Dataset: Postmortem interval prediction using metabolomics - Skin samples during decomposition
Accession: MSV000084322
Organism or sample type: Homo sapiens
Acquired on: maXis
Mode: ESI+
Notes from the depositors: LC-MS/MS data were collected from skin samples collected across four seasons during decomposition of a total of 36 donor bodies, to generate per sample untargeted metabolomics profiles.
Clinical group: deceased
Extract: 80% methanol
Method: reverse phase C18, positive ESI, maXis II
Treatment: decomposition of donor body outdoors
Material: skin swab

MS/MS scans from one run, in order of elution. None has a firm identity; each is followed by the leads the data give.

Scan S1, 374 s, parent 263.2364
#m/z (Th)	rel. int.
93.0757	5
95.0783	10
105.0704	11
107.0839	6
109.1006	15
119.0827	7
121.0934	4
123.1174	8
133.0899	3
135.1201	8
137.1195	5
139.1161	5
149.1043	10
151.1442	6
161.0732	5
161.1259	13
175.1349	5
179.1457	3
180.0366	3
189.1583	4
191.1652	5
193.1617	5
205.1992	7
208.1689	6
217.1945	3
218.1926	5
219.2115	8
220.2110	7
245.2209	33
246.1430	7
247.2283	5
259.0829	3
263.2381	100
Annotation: Ion formula probably C18H31O+.

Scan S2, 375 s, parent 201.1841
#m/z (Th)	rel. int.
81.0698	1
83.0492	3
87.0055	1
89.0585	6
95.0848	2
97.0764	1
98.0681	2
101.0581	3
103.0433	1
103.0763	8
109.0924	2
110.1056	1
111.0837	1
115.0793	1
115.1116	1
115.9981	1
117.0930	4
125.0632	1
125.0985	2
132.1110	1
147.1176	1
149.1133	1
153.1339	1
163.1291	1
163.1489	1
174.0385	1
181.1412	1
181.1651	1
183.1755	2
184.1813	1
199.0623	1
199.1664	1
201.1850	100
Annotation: Ion formula C12H25O2+; adduct and structure open.

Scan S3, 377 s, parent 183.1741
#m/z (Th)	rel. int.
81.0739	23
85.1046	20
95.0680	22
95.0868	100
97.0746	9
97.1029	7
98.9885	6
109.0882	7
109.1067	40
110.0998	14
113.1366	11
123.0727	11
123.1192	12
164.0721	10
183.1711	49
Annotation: C12H23O+; most likely C12H22O as [M+H]+. No structure assigned.

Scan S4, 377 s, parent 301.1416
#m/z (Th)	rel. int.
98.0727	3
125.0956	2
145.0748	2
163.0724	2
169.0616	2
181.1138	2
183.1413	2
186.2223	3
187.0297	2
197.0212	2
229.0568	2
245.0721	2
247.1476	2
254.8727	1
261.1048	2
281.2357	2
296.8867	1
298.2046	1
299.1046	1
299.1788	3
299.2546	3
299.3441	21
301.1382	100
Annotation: Ion formula probably C16H22NaO4+. This ion alone may not settle the call.

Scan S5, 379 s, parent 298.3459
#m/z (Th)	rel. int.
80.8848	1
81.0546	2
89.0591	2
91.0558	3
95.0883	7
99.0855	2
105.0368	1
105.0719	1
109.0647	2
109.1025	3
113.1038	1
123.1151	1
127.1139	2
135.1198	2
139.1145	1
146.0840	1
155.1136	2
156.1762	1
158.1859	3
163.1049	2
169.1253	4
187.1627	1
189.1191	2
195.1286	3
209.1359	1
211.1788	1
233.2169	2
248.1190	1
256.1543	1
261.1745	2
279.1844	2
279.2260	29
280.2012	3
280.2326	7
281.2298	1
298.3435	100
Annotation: Ion formula probably C20H44N+.

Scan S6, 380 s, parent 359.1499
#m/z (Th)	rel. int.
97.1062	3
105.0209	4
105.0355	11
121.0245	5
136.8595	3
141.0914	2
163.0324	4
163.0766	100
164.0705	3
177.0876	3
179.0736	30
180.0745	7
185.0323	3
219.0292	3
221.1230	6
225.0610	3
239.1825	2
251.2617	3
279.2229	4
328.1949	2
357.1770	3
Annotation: C20H23O6+; most likely C20H22O6 as [M+H]+. No structure assigned. A better scan would help confirm this.
Annotated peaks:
- 163.0766 C10H11O2+

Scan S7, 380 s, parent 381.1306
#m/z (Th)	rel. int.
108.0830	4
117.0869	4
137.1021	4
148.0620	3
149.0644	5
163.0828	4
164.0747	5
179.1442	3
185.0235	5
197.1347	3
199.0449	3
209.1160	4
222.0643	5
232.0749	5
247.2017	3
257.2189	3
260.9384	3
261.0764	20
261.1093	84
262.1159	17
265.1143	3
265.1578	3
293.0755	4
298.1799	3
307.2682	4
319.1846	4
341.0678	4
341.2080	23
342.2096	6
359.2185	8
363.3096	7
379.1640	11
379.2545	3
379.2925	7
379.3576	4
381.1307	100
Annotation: Ion formula probably C20H22NaO6+.
Annotated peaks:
- 179.1442 C12H19O+
- 261.1093 C13H18NaO4+
- 293.0755 C16H14NaO4+ (C4H8O2 lost)
- 381.1307 C20H22NaO6+ precursor

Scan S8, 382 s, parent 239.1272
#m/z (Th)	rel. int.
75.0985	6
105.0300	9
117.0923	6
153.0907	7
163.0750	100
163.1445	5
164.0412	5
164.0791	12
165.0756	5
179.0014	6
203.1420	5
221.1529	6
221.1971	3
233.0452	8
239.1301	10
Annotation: C13H19O4+; most likely C13H18O4 as [M+H]+. No structure assigned. A better scan would help confirm this.
Chance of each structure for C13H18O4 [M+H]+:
- 1-(2-hydroxypropoxy)propan-2-yl benzoate, CC(O)COCC(C)OC(=O)c1ccccc1, p=0.17
- 1-(1-hydroxypropan-2-yloxy)propan-2-yl benzoate, CC(CO)OCC(C)OC(=O)c1ccccc1, p=0.08
- 2-(2-hydroxypropoxy)propyl benzoate, CC(O)COC(C)COC(=O)c1ccccc1, p=0.08
- 3-(3-hydroxypropoxy)propyl benzoate, O=C(OCCCOCCCO)c1ccccc1, p=0.05
- 2-(1-hydroxypropan-2-yloxy)propyl benzoate, CC(CO)OC(C)COC(=O)c1ccccc1, p=0.04
- none of these, p=0.58
Annotated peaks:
- 117.0923 C6H13O2+
- 153.0907 C9H13O2+ (C4H6O2 lost)
- 163.0750 C10H11O2+ (C3H8O2 lost)
- 239.1301 C13H19O4+ precursor

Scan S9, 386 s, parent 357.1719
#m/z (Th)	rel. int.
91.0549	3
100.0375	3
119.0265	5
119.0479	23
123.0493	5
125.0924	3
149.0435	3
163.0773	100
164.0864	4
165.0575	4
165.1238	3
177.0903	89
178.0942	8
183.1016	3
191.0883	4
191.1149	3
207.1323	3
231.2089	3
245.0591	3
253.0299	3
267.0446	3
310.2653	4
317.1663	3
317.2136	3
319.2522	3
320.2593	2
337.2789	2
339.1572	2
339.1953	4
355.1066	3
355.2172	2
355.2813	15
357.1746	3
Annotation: Ion formula C21H25O5+; adduct and structure open. A better scan would help confirm this. Much of the strong signal is not assigned to this ion.

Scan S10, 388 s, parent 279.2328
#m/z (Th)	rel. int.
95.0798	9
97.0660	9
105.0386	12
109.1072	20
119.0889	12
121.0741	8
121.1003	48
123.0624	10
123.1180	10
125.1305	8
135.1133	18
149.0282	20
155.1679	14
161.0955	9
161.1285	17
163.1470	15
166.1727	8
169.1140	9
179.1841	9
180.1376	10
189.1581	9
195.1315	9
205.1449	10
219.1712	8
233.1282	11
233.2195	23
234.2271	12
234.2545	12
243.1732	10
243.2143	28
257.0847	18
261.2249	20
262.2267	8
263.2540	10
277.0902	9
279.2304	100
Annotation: Ion formula C18H31O2+; adduct and structure open. A better scan would help confirm this.

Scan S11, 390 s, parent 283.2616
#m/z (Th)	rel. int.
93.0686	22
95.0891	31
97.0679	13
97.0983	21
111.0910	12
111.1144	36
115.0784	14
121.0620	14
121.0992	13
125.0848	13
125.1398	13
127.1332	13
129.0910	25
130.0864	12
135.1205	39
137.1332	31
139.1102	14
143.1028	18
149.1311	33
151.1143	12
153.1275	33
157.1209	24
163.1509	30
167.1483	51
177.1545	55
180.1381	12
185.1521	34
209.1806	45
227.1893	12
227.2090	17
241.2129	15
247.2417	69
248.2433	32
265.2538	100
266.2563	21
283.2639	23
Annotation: Ion formula C18H35O2+; adduct and structure open. Much of the strong signal is not assigned to this ion.

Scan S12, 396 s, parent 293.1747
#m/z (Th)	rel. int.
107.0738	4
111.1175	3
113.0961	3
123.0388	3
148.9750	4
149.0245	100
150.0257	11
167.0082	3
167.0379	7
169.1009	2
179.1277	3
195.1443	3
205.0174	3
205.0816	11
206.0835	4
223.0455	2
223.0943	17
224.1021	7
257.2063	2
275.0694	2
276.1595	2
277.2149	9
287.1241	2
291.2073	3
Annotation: Tentative formulas, best first: C17H25O4+, score 0.42.

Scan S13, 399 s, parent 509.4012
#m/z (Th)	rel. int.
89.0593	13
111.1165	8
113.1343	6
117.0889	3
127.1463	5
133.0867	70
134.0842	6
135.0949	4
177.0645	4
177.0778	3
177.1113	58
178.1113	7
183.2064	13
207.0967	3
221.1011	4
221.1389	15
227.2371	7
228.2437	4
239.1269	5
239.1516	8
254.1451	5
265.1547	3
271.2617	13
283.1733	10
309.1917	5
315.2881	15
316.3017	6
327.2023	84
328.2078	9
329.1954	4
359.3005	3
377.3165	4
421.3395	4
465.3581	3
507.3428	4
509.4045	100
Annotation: Ion formula probably C27H57O8+. A better scan would help confirm this.
Annotated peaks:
- 111.1165 C8H15+
- 113.1343 C8H17+
- 221.1011 C9H17O6+
- 227.2371 C15H31O+
- 239.1269 C13H19O4+
- 239.1516 C10H23O6+
- 271.2617 C17H35O2+
- 283.1733 C12H27O7+
- 309.1917 C14H29O7+
- 315.2881 C19H39O3+
- 327.2023 C14H31O8+
- 509.4045 C27H57O8+ precursor

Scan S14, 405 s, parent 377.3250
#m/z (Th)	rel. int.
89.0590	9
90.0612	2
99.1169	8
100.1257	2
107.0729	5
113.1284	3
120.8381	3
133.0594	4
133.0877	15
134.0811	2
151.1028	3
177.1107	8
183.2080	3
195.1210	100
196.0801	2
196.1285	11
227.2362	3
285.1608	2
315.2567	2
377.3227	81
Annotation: C21H45O5+; most likely C21H44O5 as [M+H]+. No structure assigned. A better scan would help confirm this.
Chance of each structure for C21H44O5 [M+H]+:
- 2-[2-[2-(2-tridecoxyethoxy)ethoxy]ethoxy]ethanol, CCCCCCCCCCCCCOCCOCCOCCOCCO, p=0.31
- 1-[2-[2-[2-(2-hexoxyethoxy)ethoxy]ethoxy]ethoxy]heptane, CCCCCCCOCCOCCOCCOCCOCCCCCC, p=0.03
- 2-[2-[2-(2-tridecan-6-yloxyethoxy)ethoxy]ethoxy]ethanol, CCCCCCCC(CCCCC)OCCOCCOCCOCCO, p=0.03
- 1-[2-[2-[2-(2-pentoxyethoxy)ethoxy]ethoxy]ethoxy]octane, CCCCCCCCOCCOCCOCCOCCOCCCCC, p=0.03
- 2-[2-[2-(2-tridecan-7-yloxyethoxy)ethoxy]ethoxy]ethanol, CCCCCCC(CCCCCC)OCCOCCOCCOCCO, p=0.03
- none of these, p=0.57
Annotated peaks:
- 99.1169 C7H15+
- 195.1210 C8H19O5+
- 377.3227 C21H45O5+ precursor

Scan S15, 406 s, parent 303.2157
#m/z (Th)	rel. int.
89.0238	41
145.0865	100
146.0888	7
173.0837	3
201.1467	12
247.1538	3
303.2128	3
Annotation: Likely dibutyl 2-butoxybutanedioate, CCCCOC(=O)CC(OCCCC)C(=O)OCCCC (C16H30O5, [M+H]+).
Chance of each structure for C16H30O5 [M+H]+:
- dibutyl 2-butoxybutanedioate, CCCCOC(=O)CC(OCCCC)C(=O)OCCCC, p=0.72
- bis(2-methylpropyl) 2-(2-methylpropoxy)butanedioate, CC(C)COC(=O)CC(OCC(C)C)C(=O)OCC(C)C, p=0.03
- none of these, p=0.25
Annotated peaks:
- 89.0238 C3H5O3+
- 145.0865 C7H13O3+
- 201.1467 C11H21O3+

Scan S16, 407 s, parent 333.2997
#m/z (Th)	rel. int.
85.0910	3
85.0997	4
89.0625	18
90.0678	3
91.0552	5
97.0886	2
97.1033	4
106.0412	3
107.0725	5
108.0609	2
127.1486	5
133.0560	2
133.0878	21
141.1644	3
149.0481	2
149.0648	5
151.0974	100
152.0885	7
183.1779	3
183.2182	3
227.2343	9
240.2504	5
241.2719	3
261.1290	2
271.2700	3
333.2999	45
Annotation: C19H41O4+; most likely C19H40O4 as [M+H]+. No structure assigned. A better scan would help confirm this.
Chance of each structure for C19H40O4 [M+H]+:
- 2-[2-(2-tridecoxyethoxy)ethoxy]ethanol, CCCCCCCCCCCCCOCCOCCOCCO, p=0.35
- 2-[2-[2-(2-pentyloctoxy)ethoxy]ethoxy]ethanol, CCCCCCC(CCCCC)COCCOCCOCCO, p=0.04
- none of these, p=0.61
Annotated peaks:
- 91.0552 C7H7+
- 127.1486 C9H19+
- 151.0974 C6H15O4+
- 333.2999 C19H41O4+ precursor
